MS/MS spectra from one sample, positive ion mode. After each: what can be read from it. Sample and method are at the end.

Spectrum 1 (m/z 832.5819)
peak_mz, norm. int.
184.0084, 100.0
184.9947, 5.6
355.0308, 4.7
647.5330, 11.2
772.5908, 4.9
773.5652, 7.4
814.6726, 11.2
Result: Ion formula probably C48H83NO8P+. This scan alone may not settle the call. tR 2978 s.

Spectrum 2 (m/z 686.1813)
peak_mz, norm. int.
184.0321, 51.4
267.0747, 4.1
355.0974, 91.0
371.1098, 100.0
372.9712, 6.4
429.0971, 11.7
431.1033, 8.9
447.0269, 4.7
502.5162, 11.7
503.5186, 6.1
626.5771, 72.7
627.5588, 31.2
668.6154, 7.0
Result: Reads as siloxane background ion. This scan alone may not settle the call. tR 2961 s.

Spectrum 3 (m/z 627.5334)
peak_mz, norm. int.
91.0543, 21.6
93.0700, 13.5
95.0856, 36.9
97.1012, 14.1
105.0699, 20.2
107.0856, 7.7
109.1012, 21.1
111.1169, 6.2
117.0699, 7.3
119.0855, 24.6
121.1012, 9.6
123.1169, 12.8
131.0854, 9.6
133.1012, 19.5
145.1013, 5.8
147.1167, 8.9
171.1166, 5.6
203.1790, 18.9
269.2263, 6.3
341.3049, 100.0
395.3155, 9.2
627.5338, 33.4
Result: Ion formula probably C41H71O4+. tR 2943 s.
Peak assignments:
  91.0543 C7H7+
  93.0700 C7H9+
  95.0856 C7H11+
  97.1012 C7H13+
  105.0699 C8H9+
  107.0856 C8H11+
  109.1012 C8H13+
  111.1169 C8H15+
  117.0699 C9H9+
  119.0855 C9H11+
  121.1012 C9H13+
  123.1169 C9H15+
  131.0854 C10H11+
  133.1012 C10H13+
  145.1013 C11H13+
  147.1167 C11H15+
  171.1166 C13H15+
  203.1790 C15H23+
  269.2263 C20H29+
  341.3049 C21H41O3+
  395.3155 C24H43O4+
  627.5338 C41H71O4+ precursor

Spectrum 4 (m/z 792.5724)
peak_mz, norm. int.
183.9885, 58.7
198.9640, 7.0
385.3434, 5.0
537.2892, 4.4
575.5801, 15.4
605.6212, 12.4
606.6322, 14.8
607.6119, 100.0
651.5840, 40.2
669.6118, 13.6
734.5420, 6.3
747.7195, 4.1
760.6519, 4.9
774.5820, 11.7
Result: Ion formula probably C42H83NO10P+. tR 2897 s.

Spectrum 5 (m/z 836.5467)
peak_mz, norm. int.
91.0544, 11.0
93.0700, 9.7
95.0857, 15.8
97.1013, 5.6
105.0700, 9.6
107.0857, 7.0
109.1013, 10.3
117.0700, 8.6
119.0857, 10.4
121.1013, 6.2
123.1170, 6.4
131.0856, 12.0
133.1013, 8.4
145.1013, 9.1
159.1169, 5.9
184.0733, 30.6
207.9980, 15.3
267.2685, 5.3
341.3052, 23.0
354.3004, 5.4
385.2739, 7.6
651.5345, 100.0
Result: A weak lead: PS 40:6, C46H78NO10P, [M+H]+. tR 2930 s.
Peak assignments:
  91.0544 C7H7+
  93.0700 C7H9+
  95.0857 C7H11+
  97.1013 C7H13+
  105.0700 C8H9+
  107.0857 C8H11+
  109.1013 C8H13+
  117.0700 C9H9+
  119.0857 C9H11+
  121.1013 C9H13+
  123.1170 C9H15+
  131.0856 C10H11+
  133.1013 C10H13+
  145.1013 C11H13+
  159.1169 C12H15+
  184.0733 C5H15NO4P+
  267.2685 C18H35O+
  341.3052 C21H41O3+
  354.3004 C21H40NO3+
  385.2739 C25H37O3+

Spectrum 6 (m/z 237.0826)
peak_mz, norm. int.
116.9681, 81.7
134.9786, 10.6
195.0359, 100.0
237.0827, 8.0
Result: Reads as calcium adduct ion (CaC8H21O3S+). tR 2938 s.

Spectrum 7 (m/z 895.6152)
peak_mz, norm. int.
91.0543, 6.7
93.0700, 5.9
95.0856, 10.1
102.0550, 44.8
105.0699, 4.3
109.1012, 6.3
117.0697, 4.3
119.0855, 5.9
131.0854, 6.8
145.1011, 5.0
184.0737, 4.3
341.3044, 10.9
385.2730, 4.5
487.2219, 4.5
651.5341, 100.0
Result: A weak lead: PS 43:6, C49H84NO10P, [M+NH4]+. tR 2914 s.
Peak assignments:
  91.0543 C7H7+
  93.0700 C7H9+
  95.0856 C7H11+
  102.0550 C4H8NO2+
  105.0699 C8H9+
  109.1012 C8H13+
  117.0697 C9H9+
  119.0855 C9H11+
  131.0854 C10H11+
  145.1011 C11H13+
  184.0737 C5H15NO4P+
  341.3044 C21H41O3+

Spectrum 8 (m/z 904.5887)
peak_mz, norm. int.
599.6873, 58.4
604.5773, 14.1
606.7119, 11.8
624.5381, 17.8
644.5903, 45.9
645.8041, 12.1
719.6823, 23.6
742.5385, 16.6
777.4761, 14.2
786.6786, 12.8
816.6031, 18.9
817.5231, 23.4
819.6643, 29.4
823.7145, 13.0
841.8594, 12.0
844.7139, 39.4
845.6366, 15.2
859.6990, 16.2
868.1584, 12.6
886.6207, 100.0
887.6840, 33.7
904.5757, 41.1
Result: Ion formula probably C47H87NO13P+. Some main peaks are unassigned, so the spectrum may be mixed. tR 2950 s.

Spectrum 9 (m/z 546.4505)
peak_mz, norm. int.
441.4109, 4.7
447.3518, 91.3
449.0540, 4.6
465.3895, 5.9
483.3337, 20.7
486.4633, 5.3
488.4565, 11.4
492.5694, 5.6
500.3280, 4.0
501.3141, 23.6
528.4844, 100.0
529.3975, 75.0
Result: Ion formula probably C34H60NO4+. Some main peaks are unassigned, so the spectrum may be mixed. tR 2916 s.

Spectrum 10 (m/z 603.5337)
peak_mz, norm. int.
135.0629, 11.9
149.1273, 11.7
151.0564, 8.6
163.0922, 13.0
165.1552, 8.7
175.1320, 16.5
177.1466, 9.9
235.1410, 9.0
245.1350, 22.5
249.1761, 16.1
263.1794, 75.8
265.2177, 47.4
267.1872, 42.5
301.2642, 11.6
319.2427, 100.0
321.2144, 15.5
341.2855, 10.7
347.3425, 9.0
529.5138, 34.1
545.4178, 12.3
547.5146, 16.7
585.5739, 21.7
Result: Ion formula probably C39H71O4+. tR 2937 s.

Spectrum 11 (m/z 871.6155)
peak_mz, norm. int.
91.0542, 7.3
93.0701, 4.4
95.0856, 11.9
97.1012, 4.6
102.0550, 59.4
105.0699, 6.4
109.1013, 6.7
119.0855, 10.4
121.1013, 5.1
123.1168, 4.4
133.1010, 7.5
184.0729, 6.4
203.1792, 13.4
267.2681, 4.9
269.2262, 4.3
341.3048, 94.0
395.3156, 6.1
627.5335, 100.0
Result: Fragments with one fitting formula: 133.1010 C10H13+, 121.1013 C9H13+, 119.0855 C9H11+, 109.1013 C8H13+, 105.0699 C8H9+, 102.0550 C4H8NO2+, 95.0856 C7H11+, 91.0542 C7H7+. tR 2955 s.

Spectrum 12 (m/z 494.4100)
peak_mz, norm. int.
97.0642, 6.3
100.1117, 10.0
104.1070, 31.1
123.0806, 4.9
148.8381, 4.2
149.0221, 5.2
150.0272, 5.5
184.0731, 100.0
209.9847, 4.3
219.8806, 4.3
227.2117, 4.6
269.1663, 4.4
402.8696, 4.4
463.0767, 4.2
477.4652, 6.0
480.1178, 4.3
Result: Fragments with one fitting formula: 104.1070 C5H14NO+, 100.1117 C6H14N+. Often a marker: 104.1070 (choline); isomers are possible. tR 2918 s.

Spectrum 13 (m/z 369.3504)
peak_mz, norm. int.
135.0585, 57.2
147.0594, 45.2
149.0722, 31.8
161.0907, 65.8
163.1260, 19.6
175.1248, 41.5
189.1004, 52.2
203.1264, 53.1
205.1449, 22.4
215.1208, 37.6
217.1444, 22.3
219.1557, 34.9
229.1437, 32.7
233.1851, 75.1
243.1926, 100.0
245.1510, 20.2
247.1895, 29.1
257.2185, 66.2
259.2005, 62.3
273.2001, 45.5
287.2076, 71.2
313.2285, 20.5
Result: The ion is C27H45+. This scan alone may not settle the call. Some main peaks are unassigned, so the spectrum may be mixed. tR 2968 s.

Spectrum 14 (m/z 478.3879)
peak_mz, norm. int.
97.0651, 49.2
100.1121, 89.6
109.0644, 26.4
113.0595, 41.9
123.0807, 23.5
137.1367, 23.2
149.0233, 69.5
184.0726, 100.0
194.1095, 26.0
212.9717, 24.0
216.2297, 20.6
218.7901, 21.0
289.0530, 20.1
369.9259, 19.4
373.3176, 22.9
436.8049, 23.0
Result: Fragments with one fitting formula: 123.0807 C8H11O+, 100.1121 C6H14N+, 97.0651 C6H9O+. tR 2898 s.

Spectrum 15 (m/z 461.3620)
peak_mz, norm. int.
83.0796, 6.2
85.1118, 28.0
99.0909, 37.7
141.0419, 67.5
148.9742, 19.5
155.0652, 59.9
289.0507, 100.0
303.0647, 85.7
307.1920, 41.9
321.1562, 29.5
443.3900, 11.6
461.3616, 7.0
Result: Ion formula probably C29H49O4+. This scan alone may not settle the call. Some main peaks are unassigned, so the spectrum may be mixed. tR 2944 s.

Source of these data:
Organism or sample type: Mus musculus
Acquired on: LTQ Orbitrap Velos
Preparation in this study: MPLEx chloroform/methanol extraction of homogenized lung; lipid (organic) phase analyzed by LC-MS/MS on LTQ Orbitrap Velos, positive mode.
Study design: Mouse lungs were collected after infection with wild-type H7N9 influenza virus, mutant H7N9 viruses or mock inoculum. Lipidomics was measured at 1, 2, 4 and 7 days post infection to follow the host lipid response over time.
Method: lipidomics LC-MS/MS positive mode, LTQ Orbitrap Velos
Material: lung
Time: 2 days
Data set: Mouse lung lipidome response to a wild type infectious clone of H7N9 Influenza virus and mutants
Keywords: omics, lipidomics, H7N9
